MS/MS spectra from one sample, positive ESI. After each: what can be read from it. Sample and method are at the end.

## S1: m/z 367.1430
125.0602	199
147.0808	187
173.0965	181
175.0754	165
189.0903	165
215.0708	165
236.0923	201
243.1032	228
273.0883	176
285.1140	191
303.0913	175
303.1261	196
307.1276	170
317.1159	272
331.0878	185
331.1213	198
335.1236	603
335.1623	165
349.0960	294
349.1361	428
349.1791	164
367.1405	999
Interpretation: Low-mass fragments fit 125.0602 C7H9O2+. It comes off at 180 s.

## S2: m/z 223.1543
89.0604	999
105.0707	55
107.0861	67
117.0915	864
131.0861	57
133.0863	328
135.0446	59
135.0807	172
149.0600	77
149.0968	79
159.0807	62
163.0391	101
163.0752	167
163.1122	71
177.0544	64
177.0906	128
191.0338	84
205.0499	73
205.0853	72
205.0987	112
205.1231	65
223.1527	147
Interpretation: [M+H]+ of C10H22O5; best candidate, uncertain: 3,6,9,12-Tetraoxatetradecan-1-ol, CCOCCOCCOCCOCCO. A better scan would help confirm this. (p = 0.51). It comes off at 177 s.
Fragment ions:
223.1527 = C10H23O5+ (precursor)
135.0807 = C9H11O+ (CH12O4 lost)
133.0863 = C6H13O3+ (C4H10O2 lost)
117.0915 = C6H13O2+
107.0861 = C8H11+
105.0707 = C8H9+
89.0604 = C4H9O2+
Possible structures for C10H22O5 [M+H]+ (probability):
0.51 3,6,9,12-Tetraoxatetradecan-1-ol, CCOCCOCCOCCOCCO
0.49 other

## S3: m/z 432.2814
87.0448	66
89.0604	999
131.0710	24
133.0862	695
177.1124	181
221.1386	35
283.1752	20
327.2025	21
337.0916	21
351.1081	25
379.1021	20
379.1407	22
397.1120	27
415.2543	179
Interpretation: Likely Nonaethylene glycol, OCCOCCOCCOCCOCCOCCOCCOCCOCCO (C18H38O10, [M+NH4]+). Likely class: Organooxygen compounds. (p = 0.87). It comes off at 182 s.
Fragment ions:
415.2543 = C18H39O10+ (NH3 lost)
177.1124 = C8H17O4+
133.0862 = C6H13O3+
89.0604 = C4H9O2+
87.0448 = C4H7O2+
Possible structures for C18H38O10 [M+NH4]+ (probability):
0.87 Nonaethylene glycol, OCCOCCOCCOCCOCCOCCOCCOCCOCCO
0.13 other

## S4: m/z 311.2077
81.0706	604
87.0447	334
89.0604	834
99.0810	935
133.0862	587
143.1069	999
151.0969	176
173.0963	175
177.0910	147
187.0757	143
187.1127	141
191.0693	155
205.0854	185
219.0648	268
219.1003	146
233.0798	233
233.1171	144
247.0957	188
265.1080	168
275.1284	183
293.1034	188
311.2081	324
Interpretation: Tentative composition C14H31O7+. A better scan would help confirm this. (p = 0.72). It comes off at 190 s.
Fragment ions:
311.2081 = C14H31O7+ (precursor)
151.0969 = C6H15O4+
143.1069 = C8H15O2+
133.0862 = C6H13O3+
99.0810 = C6H11O+
89.0604 = C4H9O2+
87.0447 = C4H7O2+
81.0706 = C6H9+

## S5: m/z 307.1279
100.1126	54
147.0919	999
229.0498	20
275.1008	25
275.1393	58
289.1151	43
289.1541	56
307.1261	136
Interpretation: Tentative composition C15H19N2O5+. (p = 0.56). It comes off at 181 s.
Fragment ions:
147.0919 = C9H11N2+
100.1126 = C6H14N+

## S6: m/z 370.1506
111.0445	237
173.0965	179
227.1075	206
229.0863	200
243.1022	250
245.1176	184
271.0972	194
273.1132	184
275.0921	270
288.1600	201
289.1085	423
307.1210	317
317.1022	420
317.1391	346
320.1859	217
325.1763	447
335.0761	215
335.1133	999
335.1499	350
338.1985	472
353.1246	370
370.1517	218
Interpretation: Tentative composition C17H24NO8+. A better scan would help confirm this. (p = 0.86). It comes off at 184 s.
Fragment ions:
370.1517 = C17H24NO8+ (precursor)
353.1246 = C17H21O8+ (NH3 lost)
335.1133 = C17H19O7+ (H2O + NH3 lost)
317.1022 = C17H17O6+ (2 H2O + NH3 lost)
289.1085 = C16H17O5+ (CH7NO3 lost)
275.0921 = C15H15O5+ (C2H9NO3 lost)
273.1132 = C16H17O4+ (CH7NO4 lost)
271.0972 = C16H15O4+ (CH9NO4 lost)
245.1176 = C15H17O3+
243.1022 = C15H15O3+
229.0863 = C14H13O3+
227.1075 = C15H15O2+
173.0965 = C12H13O+
111.0445 = C6H7O2+

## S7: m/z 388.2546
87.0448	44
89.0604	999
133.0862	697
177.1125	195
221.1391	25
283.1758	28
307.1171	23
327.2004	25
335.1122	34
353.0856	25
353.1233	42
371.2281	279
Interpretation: Likely Octaethylene glycol, OCCOCCOCCOCCOCCOCCOCCOCCO (C16H34O9, [M+NH4]+). Likely class: Organooxygen compounds. (p = 0.90). It comes off at 177 s.
Fragment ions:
371.2281 = C16H35O9+ (NH3 lost)
177.1125 = C8H17O4+
133.0862 = C6H13O3+
89.0604 = C4H9O2+
87.0448 = C4H7O2+
Possible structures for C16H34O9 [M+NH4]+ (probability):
0.90 Octaethylene glycol, OCCOCCOCCOCCOCCOCCOCCOCCO
0.10 other

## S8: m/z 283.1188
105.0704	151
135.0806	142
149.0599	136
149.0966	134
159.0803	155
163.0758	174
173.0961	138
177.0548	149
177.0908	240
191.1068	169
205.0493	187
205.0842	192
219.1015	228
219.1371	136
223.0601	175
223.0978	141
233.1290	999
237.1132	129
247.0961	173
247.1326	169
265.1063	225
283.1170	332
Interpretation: The ion is C14H19O6+. (p = 0.99). It comes off at 186 s.
Fragment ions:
283.1170 = C14H19O6+ (precursor)
237.1132 = C13H17O4+ (CH2O2 lost)
223.0978 = C12H15O4+ (C2H4O2 lost)
223.0601 = C11H11O5+ (C3H8O lost)
219.1015 = C13H15O3+ (CH2O2 + H2O lost)
191.1068 = C12H15O2+ (C2H4O4 lost)
177.0908 = C11H13O2+
177.0548 = C10H9O3+
173.0961 = C12H13O+
163.0758 = C10H11O2+
159.0803 = C11H11O+
149.0966 = C10H13O+
149.0599 = C9H9O2+
135.0806 = C9H11O+
105.0704 = C8H9+

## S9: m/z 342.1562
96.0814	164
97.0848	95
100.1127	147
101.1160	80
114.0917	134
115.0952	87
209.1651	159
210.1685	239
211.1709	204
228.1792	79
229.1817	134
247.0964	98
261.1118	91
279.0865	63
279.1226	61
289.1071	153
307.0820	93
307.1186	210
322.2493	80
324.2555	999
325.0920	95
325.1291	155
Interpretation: C16H24NO7+; most likely C16H20O7 as [M+NH4]+. No structure assigned. It comes off at 182 s.

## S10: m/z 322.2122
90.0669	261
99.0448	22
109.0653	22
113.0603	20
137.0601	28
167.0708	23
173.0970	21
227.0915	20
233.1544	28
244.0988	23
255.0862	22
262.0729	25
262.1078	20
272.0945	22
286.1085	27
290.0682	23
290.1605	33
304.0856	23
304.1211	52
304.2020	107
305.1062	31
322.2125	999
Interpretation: Tentative composition C17H28N3O3+. (p = 0.60). It comes off at 189 s.
Fragment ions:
322.2125 = C17H28N3O3+ (precursor)
304.2020 = C17H26N3O2+ (H2O lost)
233.1544 = C15H21O2+ (C2H7N3O lost)
173.0970 = C12H13O+
167.0708 = C9H11O3+
137.0601 = C8H9O2+
113.0603 = C6H9O2+
109.0653 = C7H9O+
99.0448 = C5H7O2+

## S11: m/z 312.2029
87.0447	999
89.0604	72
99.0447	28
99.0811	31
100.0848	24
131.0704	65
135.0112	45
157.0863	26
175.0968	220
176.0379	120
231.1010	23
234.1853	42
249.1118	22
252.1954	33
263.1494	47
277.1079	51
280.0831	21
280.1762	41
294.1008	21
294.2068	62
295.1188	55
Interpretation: Tentative composition C13H30NO7+. A better scan would help confirm this. (p = 0.80). It comes off at 189 s.
Fragment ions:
280.1762 = C12H26NO6+ (CH4O lost)
263.1494 = C12H23O6+ (CH7NO lost)
131.0704 = C6H11O3+
89.0604 = C4H9O2+
87.0447 = C4H7O2+
Possible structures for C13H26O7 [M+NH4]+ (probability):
0.21 COCCOCCOCCOCCOCCC(=O)OC
0.03 OCCOCCOCCOCCOCCOCC1CO1
0.03 COCCOCCOCCOCCOCCOCC=O
0.73 other

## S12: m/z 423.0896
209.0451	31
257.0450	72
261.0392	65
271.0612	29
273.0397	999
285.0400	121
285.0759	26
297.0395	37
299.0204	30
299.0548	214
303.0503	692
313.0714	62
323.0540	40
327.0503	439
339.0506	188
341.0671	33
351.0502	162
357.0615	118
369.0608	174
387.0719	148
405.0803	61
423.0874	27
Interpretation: Formula candidates: C13H20N4O10P+, score 0.08. It comes off at 182 s.

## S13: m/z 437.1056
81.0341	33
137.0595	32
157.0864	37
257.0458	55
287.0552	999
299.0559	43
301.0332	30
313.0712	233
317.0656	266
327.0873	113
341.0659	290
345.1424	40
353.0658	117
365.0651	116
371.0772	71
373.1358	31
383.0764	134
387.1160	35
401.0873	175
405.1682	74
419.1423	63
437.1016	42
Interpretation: Tentatively Homomangiferin, COc1cc2oc3cc(O)c(O)cc3c(=O)c2c(O)c1C1OC(CO)C(O)C(O)C1O or a related isomer (C20H20O11, [M+H]+). Likely class: Benzopyrans. (p = 0.51). It comes off at 187 s.
Fragment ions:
401.0873 = C20H17O9+ (2 H2O lost)
383.0764 = C20H15O8+ (3 H2O lost)
371.0772 = C19H15O8+ (CH6O3 lost)
353.0658 = C19H13O7+ (CH8O4 lost)
341.0659 = C18H13O7+ (C2H8O4 lost)
327.0873 = C18H15O6+
317.0656 = C16H13O7+
313.0712 = C17H13O6+
299.0559 = C16H11O6+
287.0552 = C15H11O6+
257.0458 = C14H9O5+
Possible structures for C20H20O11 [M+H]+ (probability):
0.20 Irisxanthone, COc1c(O)ccc2c(=O)c3c(O)c(C4OC(CO)C(O)C(O)C4O)c(O)cc3oc12
0.09 7-O-Methylmangiferin, COc1cc2c(=O)c3c(O)c(C4OC(CO)C(O)C(O)C4O)c(O)cc3oc2cc1O
0.04 Homomangiferin, COc1cc2oc3cc(O)c(O)cc3c(=O)c2c(O)c1C1OC(CO)C(O)C(O)C1O
0.67 other

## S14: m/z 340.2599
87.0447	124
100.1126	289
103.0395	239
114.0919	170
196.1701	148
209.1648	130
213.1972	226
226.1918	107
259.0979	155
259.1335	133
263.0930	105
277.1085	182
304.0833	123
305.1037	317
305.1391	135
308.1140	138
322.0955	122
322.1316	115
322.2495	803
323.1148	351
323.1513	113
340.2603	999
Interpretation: The ion is C18H34N3O3+. A better scan would help confirm this. It comes off at 190 s.

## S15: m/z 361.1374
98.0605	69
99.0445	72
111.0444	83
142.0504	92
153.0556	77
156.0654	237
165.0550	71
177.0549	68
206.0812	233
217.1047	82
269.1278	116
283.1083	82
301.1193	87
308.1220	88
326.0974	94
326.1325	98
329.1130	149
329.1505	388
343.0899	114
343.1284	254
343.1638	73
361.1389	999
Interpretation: Precursor loses H2O to 343.1284, CH4O to 329.1130. Low-mass fragments fit 153.0556 C8H9O3+, 142.0504 C6H8NO3+, 99.0445 C5H7O2+, 98.0605 C5H8NO+. It comes off at 178 s.

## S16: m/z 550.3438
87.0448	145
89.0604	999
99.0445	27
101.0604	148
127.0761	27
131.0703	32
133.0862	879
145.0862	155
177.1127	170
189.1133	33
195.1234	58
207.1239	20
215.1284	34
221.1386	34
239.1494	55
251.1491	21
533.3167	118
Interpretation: Tentatively OCCOCCOCCOCC(COCCOCCO)(COCCOCCO)COCCOCCO or a related isomer (C23H48O13, [M+NH4]+). (p = 0.51). It comes off at 184 s.
Fragment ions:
533.3167 = C23H49O13+ (NH3 lost)
239.1494 = C10H23O6+
195.1234 = C8H19O5+
177.1127 = C8H17O4+
145.0862 = C7H13O3+
133.0862 = C6H13O3+
101.0604 = C5H9O2+
89.0604 = C4H9O2+
87.0448 = C4H7O2+

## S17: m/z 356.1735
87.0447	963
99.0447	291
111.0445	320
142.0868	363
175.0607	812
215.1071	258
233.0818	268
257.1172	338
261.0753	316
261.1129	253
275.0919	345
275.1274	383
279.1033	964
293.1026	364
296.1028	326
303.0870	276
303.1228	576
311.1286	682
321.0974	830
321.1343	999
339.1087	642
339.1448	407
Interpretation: Reads as calcium adduct ion (CaC13H32O8+). A better scan would help confirm this. (p = 0.85). It comes off at 187 s.

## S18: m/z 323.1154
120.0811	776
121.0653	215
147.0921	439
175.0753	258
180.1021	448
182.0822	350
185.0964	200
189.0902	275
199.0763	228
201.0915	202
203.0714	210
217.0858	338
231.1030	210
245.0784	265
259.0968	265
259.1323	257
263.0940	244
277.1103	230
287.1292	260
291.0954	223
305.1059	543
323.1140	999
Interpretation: Precursor loses H2O to 305.1059, CH2O2 to 277.1103. Formula candidates: C16H20ClN2O3+, score 0.55. Top candidate: [M+H]+ of C16H19ClN2O3. Under C16H20ClN2O3+: main product ions: 305.1059 C16H18ClN2O2+, 277.1103 C15H18ClN2O+, 231.1030 C14H15O3+, 217.0858 C13H13O3+, 203.0714 C12H11O3+, 201.0915 C13H13O2+, 199.0763 C13H11O2+, 185.0964 C13H13O+, 182.0822 C9H12NO3+, 180.1021 C10H14NO2+, 175.0753 C11H11O2+, 147.0921 C9H11N2+, 121.0653 C8H9O+, 120.0811 C8H10N+. It comes off at 185 s.

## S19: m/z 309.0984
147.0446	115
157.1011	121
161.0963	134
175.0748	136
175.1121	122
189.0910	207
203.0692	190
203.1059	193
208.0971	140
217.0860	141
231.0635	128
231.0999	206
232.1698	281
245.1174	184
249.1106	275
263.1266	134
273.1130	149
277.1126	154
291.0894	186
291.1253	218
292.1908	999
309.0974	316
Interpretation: Tentative composition C15H17O7+. A better scan would help confirm this. It comes off at 188 s.

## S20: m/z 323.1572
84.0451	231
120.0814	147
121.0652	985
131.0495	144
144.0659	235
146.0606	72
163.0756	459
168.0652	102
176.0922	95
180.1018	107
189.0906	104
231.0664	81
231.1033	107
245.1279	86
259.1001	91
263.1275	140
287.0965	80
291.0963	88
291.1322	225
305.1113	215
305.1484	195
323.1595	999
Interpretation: Precursor loses H2O to 305.1484, CH4O to 291.1322. Low-mass fragments fit 144.0659 C6H10NO3+, 121.0652 C8H9O+, 120.0814 C8H10N+, 84.0451 C4H6NO+. Often a marker: 84.0451 (glutamate or glutamine fragment); isomers are possible. Formula candidates: C14H24N2NaO5+, score 0.09. It comes off at 177 s.

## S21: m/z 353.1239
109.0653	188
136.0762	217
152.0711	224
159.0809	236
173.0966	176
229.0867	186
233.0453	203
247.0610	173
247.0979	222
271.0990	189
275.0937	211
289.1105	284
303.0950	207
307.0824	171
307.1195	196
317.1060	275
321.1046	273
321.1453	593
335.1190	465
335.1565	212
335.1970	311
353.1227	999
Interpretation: Tentative composition C17H21O8+. A better scan would help confirm this. (p = 0.70). It comes off at 180 s.
Fragment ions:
353.1227 = C17H21O8+ (precursor)
307.1195 = C16H19O6+ (CH2O2 lost)
307.0824 = C15H15O7+ (C2H6O lost)
275.0937 = C15H15O5+ (C2H6O3 lost)
247.0979 = C14H15O4+
247.0610 = C13H11O5+
233.0453 = C12H9O5+
229.0867 = C14H13O3+
173.0966 = C12H13O+
159.0809 = C11H11O+
109.0653 = C7H9O+

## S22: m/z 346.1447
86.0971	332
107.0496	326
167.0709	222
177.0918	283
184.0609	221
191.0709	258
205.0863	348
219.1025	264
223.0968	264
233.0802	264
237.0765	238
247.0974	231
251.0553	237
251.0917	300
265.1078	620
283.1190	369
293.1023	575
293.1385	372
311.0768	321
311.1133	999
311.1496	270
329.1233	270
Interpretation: Low-mass fragments fit 107.0496 C7H7O+, 86.0971 C5H12N+. Often a marker: 86.0971 (leucine or isoleucine immonium); isomers are possible. It comes off at 177 s.

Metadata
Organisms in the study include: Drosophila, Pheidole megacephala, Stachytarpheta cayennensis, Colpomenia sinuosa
Instrument: Q Exactive
Method: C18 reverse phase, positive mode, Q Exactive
Material: seawater dissolved organic matter
Latitude and longitude as deposited: 21.64 N, 158.05 W
Extract: methanol (100%)
Title: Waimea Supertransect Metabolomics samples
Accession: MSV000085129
